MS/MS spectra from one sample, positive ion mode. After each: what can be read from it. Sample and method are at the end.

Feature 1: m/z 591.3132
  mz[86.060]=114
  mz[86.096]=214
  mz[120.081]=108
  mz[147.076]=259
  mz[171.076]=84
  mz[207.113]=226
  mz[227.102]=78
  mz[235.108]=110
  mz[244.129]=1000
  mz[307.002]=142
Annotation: By mass alone: 171.076 C7H11N2O3+, 147.076 C5H11N2O3+, 120.081 C8H10N+, 86.096 C5H12N+, 86.060 C4H8NO+. It comes off at 134 s.

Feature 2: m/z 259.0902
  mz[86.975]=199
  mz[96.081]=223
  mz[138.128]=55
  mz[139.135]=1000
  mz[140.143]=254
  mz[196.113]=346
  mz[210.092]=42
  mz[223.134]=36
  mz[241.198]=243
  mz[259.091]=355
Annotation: Unknown. It comes off at 222 s.

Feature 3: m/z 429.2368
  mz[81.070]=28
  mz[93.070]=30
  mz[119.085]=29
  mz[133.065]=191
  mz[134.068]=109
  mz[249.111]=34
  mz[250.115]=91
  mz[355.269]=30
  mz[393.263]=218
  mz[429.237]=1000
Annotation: By mass alone: 119.085 C9H11+, 93.070 C7H9+, 81.070 C6H9+. It comes off at 344 s.

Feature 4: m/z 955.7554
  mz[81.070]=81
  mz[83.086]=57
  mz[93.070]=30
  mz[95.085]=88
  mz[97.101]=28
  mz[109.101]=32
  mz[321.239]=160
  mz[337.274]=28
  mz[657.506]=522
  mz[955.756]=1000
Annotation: Tentative composition C57H104NaO9+. It comes off at 527 s.
Peak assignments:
  955.756 C57H104NaO9+ precursor
  337.274 C21H37O3+
  321.239 C18H34NaO3+
  109.101 C8H13+
  97.101 C7H13+
  95.085 C7H11+
  93.070 C7H9+
  83.086 C6H11+
  81.070 C6H9+

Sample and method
Organism or sample type: Homo sapiens
Instrument: Q Exactive
Method: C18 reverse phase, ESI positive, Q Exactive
Clinical group: no disease reported
Extract: methanol-water (1:1)
Material: tooth powder
Project: phase2 1000 teeth
